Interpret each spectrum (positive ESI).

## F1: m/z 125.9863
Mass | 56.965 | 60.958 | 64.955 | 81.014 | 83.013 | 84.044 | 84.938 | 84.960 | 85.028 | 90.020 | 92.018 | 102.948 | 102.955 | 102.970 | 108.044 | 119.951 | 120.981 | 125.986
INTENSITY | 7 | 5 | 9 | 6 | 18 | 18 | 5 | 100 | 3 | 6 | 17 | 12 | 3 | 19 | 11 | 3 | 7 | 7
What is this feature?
Reads as inorganic or metal-containing ion. (p = 0.80). Observed at 12.2 min.

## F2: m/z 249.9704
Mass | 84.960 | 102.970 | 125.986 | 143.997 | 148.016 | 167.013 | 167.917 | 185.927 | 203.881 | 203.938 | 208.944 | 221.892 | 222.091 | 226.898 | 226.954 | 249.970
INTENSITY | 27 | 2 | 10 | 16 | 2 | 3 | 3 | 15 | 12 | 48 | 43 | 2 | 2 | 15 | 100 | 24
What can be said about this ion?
Reads as inorganic or metal-containing ion. (p = 0.80). Observed at 12.2 min.

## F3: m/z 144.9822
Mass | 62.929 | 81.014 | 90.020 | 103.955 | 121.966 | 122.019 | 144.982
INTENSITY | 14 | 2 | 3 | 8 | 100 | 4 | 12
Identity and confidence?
Reads as inorganic or metal-containing ion. (p = 0.80). Observed at 12.2 min.

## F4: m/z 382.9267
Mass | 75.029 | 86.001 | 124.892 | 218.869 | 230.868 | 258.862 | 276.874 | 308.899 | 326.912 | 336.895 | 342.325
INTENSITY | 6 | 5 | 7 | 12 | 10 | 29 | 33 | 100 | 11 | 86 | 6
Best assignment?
Reads as inorganic or metal-containing ion. (p = 0.80). Observed at 12.3 min.

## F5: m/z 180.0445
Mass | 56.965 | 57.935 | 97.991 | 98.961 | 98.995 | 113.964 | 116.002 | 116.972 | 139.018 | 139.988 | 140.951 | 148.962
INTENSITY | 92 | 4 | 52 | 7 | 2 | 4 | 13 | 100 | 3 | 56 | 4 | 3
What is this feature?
Reads as inorganic or metal-containing ion. (p = 0.80). Observed at 12.3 min.

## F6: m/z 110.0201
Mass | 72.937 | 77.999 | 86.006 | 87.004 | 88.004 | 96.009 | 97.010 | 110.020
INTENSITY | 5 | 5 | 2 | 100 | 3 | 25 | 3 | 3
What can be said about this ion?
Reads as magnesium adduct ion (MgC2H4N3O+). (p = 0.92). Observed at 12.3 min.

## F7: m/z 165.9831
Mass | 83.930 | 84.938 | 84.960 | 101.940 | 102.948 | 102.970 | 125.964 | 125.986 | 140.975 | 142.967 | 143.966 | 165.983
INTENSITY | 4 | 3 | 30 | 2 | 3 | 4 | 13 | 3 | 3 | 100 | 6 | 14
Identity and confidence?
Reads as inorganic or metal-containing ion. (p = 0.80). Observed at 12.3 min.

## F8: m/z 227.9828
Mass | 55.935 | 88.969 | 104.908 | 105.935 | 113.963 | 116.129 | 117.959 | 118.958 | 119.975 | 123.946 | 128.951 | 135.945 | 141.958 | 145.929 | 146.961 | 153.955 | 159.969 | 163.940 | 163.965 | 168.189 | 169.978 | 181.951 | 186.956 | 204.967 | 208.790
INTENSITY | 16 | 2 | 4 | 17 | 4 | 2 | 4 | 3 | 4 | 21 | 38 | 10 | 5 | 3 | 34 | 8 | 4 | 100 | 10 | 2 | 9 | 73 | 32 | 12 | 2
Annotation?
Reads as inorganic or metal-containing ion. (p = 0.80). Observed at 12.3 min.

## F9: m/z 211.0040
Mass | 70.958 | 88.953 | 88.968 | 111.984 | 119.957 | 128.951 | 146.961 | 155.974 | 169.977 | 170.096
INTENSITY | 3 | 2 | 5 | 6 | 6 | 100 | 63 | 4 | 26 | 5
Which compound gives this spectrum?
Reads as inorganic or metal-containing ion. (p = 0.80). Observed at 12.3 min.

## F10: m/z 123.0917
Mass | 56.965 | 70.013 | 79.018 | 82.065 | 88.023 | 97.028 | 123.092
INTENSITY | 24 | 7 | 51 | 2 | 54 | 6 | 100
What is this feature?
Best ion formula, uncertain: C7H11N2+. This spectrum alone may not be enough to confirm it. Observed at 12.3 min.

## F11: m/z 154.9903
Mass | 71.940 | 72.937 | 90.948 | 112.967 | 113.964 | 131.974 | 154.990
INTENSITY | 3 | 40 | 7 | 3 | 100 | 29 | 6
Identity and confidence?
Reads as inorganic or metal-containing ion. (p = 0.80). Observed at 12.3 min.

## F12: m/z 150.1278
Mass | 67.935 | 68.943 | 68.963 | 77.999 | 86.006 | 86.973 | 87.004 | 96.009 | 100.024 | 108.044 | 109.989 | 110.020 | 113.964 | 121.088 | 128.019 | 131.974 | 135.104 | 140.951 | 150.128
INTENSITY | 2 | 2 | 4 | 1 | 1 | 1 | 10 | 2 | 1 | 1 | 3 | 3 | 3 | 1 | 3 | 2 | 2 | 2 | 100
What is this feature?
Best ion formula, uncertain: C10H16N+. This spectrum alone may not be enough to confirm it. Observed at 12.3 min.

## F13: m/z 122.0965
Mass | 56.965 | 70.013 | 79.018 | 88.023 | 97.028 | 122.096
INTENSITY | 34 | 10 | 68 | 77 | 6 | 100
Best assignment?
Best ion formula, uncertain: C8H12N+. This spectrum alone may not be enough to confirm it. Some main peaks are unassigned, so the spectrum may be mixed. Observed at 12.3 min.

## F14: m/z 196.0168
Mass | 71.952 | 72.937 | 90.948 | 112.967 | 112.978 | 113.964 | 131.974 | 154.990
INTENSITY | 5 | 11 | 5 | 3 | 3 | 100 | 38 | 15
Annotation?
Reads as inorganic or metal-containing ion. (p = 0.80). Observed at 12.3 min.

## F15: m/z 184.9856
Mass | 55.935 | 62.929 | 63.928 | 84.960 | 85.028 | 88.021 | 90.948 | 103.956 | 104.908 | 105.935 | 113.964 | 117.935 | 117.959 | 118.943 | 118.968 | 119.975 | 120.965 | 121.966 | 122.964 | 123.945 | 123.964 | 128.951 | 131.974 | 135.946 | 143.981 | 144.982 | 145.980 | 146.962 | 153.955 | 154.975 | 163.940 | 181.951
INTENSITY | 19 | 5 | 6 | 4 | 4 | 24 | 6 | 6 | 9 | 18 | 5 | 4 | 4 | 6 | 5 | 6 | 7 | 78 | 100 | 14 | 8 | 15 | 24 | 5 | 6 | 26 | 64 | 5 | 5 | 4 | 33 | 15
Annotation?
Reads as inorganic or metal-containing ion. (p = 0.80). Observed at 12.3 min.

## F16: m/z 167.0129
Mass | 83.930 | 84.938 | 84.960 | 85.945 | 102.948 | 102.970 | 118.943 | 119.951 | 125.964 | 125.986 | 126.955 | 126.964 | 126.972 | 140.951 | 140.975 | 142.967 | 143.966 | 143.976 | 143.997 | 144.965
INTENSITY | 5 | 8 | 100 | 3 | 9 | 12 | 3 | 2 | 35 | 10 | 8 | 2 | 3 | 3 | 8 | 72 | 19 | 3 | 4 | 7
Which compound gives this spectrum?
Reads as inorganic or metal-containing ion. (p = 0.80). Observed at 12.3 min.

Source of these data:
Species named by the depositors: Mammalia
Instrument: Q Exactive
Method: LC-MS/MS, Q Exactive, DDA
Material: in vitro digested food
Extract: 50% methanol
Project: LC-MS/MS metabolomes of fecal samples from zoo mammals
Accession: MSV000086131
